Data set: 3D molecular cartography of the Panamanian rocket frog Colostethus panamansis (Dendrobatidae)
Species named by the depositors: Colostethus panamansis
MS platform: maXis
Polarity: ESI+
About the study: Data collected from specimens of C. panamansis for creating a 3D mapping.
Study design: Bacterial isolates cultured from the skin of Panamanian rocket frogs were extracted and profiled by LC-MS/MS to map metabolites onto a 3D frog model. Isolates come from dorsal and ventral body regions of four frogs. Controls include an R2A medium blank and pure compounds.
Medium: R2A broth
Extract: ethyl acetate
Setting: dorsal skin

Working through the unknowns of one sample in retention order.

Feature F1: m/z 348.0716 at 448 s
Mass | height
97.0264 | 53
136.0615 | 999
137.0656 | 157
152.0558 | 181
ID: [M+H]+ of C10H14N5O7P; best candidate, uncertain: adenosine 5'-monophosphate, Nc1ncnc2c1ncn2C1OC(COP(=O)(O)O)C(O)C1O. Estimated probability 0.53.
Chance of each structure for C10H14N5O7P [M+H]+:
adenosine 5'-monophosphate, Nc1ncnc2c1ncn2C1OC(COP(=O)(O)O)C(O)C1O, p=0.53
3'-AMP, Nc1ncnc2c1ncn2C1OC(CO)C(OP(=O)(O)O)C1O, p=0.06
2'-Adenylic acid, Nc1ncnc2c1ncn2C1OC(CO)C(O)C1OP(=O)(O)O, p=0.05
7-(5-O-phosphono-ribofuranosyl)-7H-purin-2-amine, N=c1nc2ncn(C3OC(COP(=O)(O)O)C(O)C3O)c2c[nH]1, p=0.04
Alpha-adenosine monophosphate, Nc1ncnc2ncn(C3OC(COP(=O)(O)O)C(O)C3O)c12, p=0.03
something else, p=0.29

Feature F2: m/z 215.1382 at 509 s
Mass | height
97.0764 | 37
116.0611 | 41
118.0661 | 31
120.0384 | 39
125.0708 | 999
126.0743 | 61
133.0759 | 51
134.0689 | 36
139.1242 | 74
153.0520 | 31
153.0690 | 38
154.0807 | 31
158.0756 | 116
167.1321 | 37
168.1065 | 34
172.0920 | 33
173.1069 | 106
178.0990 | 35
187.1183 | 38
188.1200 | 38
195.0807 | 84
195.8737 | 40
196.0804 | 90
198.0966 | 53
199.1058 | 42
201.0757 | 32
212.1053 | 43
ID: Fragments with one fitting formula: 139.1242 C8H15N2+. Candidate ion formulas, none certain: C10H19N2O3+ 0.10. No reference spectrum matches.

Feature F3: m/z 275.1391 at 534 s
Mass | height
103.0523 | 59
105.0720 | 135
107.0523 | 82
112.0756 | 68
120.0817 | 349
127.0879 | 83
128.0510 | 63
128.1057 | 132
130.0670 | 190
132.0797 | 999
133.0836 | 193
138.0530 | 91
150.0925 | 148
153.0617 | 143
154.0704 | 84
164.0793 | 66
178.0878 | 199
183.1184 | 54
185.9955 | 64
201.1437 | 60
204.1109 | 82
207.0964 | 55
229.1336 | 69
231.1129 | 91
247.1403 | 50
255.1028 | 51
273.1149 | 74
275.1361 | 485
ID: Tentative composition C15H19N2O3+. Estimated probability 0.67.
Peaks:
275.1361 precursor
231.1129 C13H15N2O2+
229.1336 C14H17N2O+
183.1184 C14H15+
178.0878 C10H12NO2+
150.0925 C9H12NO+
132.0797 C9H10N+
130.0670 C9H8N+
128.1057 C7H14NO+
128.0510 C9H6N+
127.0879 C6H11N2O+
120.0817 C8H10N+
112.0756 C6H10NO+
103.0523 C8H7+

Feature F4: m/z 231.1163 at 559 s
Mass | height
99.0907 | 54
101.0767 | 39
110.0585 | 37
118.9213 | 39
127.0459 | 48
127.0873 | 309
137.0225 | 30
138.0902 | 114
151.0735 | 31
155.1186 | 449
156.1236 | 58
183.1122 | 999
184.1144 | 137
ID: Tentatively 3-(2-methylsulfanylethyl)-6-propan-2-ylpiperazine-2,5-dione, CSCCC1NC(=O)C(C(C)C)NC1=O or a related isomer (C10H18N2O2S, [M+H]+). Estimated probability 0.68.
Peaks:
183.1122 C9H15N2O2+
155.1186 C8H15N2O+
138.0902 C8H12NO+
127.0873 C6H11N2O+
99.0907 C5H11N2+
Chance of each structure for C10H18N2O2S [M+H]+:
3-(2-methylsulfanylethyl)-6-propan-2-ylpiperazine-2,5-dione, CSCCC1NC(=O)C(C(C)C)NC1=O, p=0.68
something else, p=0.32

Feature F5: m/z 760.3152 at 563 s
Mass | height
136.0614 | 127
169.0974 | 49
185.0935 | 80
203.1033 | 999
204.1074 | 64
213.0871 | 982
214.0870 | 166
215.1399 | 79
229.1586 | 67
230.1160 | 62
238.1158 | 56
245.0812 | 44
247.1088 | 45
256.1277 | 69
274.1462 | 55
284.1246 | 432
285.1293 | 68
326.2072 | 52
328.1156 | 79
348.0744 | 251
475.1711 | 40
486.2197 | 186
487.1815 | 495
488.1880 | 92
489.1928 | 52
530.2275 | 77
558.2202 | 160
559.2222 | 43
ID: Ion C34H46N7O13+, likely [M+H]+ of C34H45N7O13; structure open. Estimated probability 0.82.
Peaks:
238.1158 C6H16N5O5+
229.1586 C16H21O+
215.1399 C10H19N2O3+
185.0935 C8H13N2O3+
169.0974 C8H13N2O2+
Chance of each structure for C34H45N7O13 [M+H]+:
CC(NC(=O)C(CC(=O)O)NC(=O)C1CCCN1C(=O)C(Cc1ccc(O)cc1)NC(=O)C1CCC(=O)N1)C(=O)N1CCCC1C(=O)NC(CO)C(=O)O (in silico), p=0.17
something else, p=0.83

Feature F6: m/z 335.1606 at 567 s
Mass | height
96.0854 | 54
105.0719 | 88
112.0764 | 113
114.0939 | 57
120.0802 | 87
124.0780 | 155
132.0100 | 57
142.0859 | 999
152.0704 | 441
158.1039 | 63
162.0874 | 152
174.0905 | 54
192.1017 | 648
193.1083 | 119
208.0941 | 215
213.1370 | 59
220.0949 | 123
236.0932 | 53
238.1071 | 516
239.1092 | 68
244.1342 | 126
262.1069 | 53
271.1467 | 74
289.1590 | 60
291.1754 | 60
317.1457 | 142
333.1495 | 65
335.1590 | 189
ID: Tentative composition C17H23N2O5+. Estimated probability 0.65.
Peaks:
335.1590 precursor
271.1467 C16H19N2O2+
262.1069 C14H16NO4+
244.1342 C15H18NO2+
238.1071 C12H16NO4+
236.0932 C12H14NO4+
220.0949 C12H14NO3+
213.1370 C14H17N2+
193.1083 C8H17O5+
192.1017 C11H14NO2+
174.0905 C11H12NO+
152.0704 C8H10NO2+
142.0859 C7H12NO2+
120.0802 C8H10N+
112.0764 C6H10NO+

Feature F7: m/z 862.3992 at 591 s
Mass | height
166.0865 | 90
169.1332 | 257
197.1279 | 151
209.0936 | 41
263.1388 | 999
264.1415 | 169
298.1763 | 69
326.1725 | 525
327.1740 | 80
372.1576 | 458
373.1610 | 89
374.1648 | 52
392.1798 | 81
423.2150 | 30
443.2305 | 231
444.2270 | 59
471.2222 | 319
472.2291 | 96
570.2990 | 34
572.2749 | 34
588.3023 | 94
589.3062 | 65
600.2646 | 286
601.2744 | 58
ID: Ion C43H56N7O12+, likely [M+H]+ of C43H55N7O12; structure open. Estimated probability 0.80.
Peaks:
263.1388 C14H19N2O3+
197.1279 C10H17N2O2+
169.1332 C9H17N2O+
166.0865 C9H12NO2+

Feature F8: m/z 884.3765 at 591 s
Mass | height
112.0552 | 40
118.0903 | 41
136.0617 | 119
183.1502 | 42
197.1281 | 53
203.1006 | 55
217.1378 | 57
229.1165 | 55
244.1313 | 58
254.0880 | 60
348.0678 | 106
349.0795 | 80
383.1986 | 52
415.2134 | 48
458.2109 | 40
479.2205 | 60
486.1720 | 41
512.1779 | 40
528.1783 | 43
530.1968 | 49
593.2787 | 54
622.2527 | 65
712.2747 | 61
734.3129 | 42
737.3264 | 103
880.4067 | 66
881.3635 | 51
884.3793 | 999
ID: Ion C43H55N7NaO12+, likely [M+Na]+ of C43H55N7O12; structure open. This ion alone may not settle the call. Estimated probability 0.73.
Peaks:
884.3793 precursor
183.1502 C10H19N2O+

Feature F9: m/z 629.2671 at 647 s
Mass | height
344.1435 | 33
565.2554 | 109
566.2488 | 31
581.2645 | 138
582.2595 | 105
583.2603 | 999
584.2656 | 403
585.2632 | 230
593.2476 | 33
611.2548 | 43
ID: Mass differences fit CH2O2 to 583.2603, CH4S to 581.2645, CH2O2 + H2O to 565.2554. Candidate ion formulas, none certain: C39H37N2O6+ 0.28; C32H41N2O11+ 0.12. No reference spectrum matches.

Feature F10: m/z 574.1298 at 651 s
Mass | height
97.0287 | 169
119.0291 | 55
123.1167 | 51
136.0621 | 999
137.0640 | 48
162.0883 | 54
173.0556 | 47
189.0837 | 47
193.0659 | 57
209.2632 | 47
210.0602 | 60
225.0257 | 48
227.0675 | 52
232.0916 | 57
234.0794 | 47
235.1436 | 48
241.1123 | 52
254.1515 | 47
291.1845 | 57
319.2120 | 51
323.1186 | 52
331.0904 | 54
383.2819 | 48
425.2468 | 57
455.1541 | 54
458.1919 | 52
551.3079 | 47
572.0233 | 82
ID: Tentative composition C19H25N7O12P+. Estimated probability 0.60.
Peaks:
455.1541 C17H23N6O9+
291.1845 C15H23N4O2+
162.0883 C5H12N3O3+
123.1167 C9H15+
97.0287 C5H5O2+
Chance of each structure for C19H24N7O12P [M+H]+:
Nc1ncnc2c1ncn2C1OC(CO)C(OP(=O)(O)OCC2OC(n3ccc(=O)[nH]c3=O)C(O)C2O)C1O, p=0.14
Uridylyladenosine, Nc1ncnc2c1ncn2C1OC(COP(=O)(O)OC2C(CO)OC(n3ccc(=O)[nH]c3=O)C2O)C(O)C1O, p=0.08
Nc1ncnc2c1ncn2C1OC(COP(=O)(O)OC2C(O)C(CO)OC2n2ccc(O)nc2=O)C(O)C1O, p=0.05
Nc1ncnc2c1ncn2C1OC(CC2(n3ccc(=O)[nH]c3=O)OC(COP(=O)(O)O)C(O)C2O)C(O)C1O, p=0.04
Nc1ncnc2c1ncn2C1OC(COP(=O)(O)OCC2OC(n3ccc(=O)[nH]c3=O)C(O)C2O)C(O)C1O, p=0.04
something else, p=0.65

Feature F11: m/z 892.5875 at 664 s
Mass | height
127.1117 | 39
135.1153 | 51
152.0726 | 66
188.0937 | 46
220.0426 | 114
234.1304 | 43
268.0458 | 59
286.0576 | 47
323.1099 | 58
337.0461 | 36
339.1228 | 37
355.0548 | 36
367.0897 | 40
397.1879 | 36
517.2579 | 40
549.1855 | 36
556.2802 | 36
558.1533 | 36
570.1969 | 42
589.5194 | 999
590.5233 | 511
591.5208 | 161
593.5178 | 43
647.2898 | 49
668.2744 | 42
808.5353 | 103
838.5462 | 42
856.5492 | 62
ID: Tentative composition C46H87NO13P+. A better scan would help confirm this. Estimated probability 0.72.
Peaks:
838.5462 C42H81NO13P+
808.5353 C41H79NO12P+
593.5178 C37H69O5+
590.5233 C34H73NO4P+
589.5194 C38H69O4+
517.2579 C25H42O9P+
286.0576 C11H12NO8+
234.1304 C17H16N+
188.0937 C8H14NO4+
135.1153 C10H15+

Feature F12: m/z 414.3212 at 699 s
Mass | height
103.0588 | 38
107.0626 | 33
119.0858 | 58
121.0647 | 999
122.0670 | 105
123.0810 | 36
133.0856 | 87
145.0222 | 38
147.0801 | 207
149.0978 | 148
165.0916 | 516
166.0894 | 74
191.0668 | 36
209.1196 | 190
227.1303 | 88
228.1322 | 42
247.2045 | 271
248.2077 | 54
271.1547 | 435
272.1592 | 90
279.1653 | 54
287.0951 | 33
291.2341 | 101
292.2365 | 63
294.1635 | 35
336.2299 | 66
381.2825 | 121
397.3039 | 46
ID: Tentative composition C23H44NO5+. A better scan would help confirm this. Estimated probability 0.79.
Peaks:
271.1547 C14H23O5+
165.0916 C10H13O2+
149.0978 C10H13O+
147.0801 C10H11O+
121.0647 C8H9O+
119.0858 C9H11+

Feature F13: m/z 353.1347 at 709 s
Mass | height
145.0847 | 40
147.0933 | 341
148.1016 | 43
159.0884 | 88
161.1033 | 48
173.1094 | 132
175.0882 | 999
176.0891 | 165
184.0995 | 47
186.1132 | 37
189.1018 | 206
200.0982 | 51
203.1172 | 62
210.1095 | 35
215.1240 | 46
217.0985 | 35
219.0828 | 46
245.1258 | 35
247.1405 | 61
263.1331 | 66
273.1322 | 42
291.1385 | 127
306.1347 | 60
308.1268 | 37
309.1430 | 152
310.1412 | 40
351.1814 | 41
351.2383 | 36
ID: Ion C16H21N2O7+, likely [M+H]+ of C16H20N2O7; structure open. Estimated probability 0.86.
Peaks:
309.1430 C15H21N2O5+
203.1172 C12H15N2O+
189.1018 C11H13N2O+
175.0882 C10H11N2O+
173.1094 C11H13N2+
147.0933 C9H11N2+
Chance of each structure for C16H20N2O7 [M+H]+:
Cc1cc2nc(C(=O)O)c(=O)n(CC(O)C(O)C(O)CO)c2cc1C, p=0.46
something else, p=0.54

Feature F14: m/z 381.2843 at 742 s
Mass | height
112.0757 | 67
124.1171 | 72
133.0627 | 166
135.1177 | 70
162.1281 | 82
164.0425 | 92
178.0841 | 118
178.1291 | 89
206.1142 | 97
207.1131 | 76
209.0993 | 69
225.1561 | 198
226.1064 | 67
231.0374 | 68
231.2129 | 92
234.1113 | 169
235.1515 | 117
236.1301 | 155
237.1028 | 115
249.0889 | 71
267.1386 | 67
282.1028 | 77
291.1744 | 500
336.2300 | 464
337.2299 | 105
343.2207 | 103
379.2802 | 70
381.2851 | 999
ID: Tentative composition C20H37N4O3+. A better scan would help confirm this.

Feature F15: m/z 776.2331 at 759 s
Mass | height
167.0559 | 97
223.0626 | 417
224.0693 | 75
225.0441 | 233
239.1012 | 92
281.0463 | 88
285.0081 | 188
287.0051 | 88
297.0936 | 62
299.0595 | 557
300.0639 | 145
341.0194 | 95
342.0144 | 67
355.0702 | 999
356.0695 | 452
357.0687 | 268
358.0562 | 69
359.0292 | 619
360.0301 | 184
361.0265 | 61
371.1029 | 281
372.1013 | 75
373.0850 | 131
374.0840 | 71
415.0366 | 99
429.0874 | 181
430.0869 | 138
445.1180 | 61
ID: Reads as siloxane background ion. Estimated probability 0.95.

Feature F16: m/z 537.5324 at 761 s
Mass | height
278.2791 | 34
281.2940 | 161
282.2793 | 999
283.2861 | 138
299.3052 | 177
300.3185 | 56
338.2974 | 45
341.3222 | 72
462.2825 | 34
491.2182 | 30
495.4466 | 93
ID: Tentatively N-[2-(hexadecanoylamino)ethyl]hexadecanamide, CCCCCCCCCCCCCCCC(=O)NCCNC(=O)CCCCCCCCCCCCCCC or a related isomer (C34H68N2O2, [M+H]+). Likely class: Fatty Acyls. Estimated probability 0.63.
Peaks:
299.3052 C18H39N2O+
282.2793 C18H36NO+
281.2940 C18H37N2+
Chance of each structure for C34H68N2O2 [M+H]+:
N-[2-(hexadecanoylamino)ethyl]hexadecanamide, CCCCCCCCCCCCCCCC(=O)NCCNC(=O)CCCCCCCCCCCCCCC, p=0.63
something else, p=0.37

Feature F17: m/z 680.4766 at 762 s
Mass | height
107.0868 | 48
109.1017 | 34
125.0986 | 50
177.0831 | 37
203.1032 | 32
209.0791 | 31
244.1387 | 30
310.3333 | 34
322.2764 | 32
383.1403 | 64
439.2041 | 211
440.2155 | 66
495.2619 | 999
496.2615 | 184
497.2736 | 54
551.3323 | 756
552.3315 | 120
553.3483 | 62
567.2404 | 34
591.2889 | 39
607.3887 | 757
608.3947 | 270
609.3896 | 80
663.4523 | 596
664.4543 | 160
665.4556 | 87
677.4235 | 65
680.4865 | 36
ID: Likely Tris(2,4-di-tert-butylphenyl)phosphate, CC(C)(C)c1ccc(OP(=O)(Oc2ccc(C(C)(C)C)cc2C(C)(C)C)Oc2ccc(C(C)(C)C)cc2C(C)(C)C)c(C(C)(C)C)c1 (C42H63O4P, [M+NH4]+). Estimated probability 0.72.
Peaks:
680.4865 precursor
663.4523 C42H64O4P+
607.3887 C38H56O4P+
553.3483 C34H50O4P+
551.3323 C34H48O4P+
496.2615 C29H39NO4P+
495.2619 C30H40O4P+
439.2041 C26H32O4P+
383.1403 C22H24O4P+
107.0868 C8H11+
Chance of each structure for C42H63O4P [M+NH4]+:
Tris(2,4-di-tert-butylphenyl)phosphate, CC(C)(C)c1ccc(OP(=O)(Oc2ccc(C(C)(C)C)cc2C(C)(C)C)Oc2ccc(C(C)(C)C)cc2C(C)(C)C)c(C(C)(C)C)c1, p=0.72
something else, p=0.28

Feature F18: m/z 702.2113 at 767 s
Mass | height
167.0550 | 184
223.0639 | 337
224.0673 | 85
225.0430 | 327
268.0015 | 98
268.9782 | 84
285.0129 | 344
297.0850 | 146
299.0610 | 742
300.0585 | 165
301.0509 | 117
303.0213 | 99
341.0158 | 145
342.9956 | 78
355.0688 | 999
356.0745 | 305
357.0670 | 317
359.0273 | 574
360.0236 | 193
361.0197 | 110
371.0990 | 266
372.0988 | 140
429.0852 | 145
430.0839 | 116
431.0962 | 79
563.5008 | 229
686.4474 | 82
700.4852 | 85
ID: Reads as siloxane background ion. Estimated probability 0.95.

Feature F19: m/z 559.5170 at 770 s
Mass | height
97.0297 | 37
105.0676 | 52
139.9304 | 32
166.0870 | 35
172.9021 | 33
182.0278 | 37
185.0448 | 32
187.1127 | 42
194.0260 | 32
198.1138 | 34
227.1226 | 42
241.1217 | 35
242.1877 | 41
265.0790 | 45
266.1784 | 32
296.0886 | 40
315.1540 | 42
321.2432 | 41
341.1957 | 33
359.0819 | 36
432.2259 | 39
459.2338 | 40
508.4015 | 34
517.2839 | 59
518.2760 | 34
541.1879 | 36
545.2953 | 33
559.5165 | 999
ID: Tentative composition C34H68N2NaO2+. This ion alone may not settle the call.
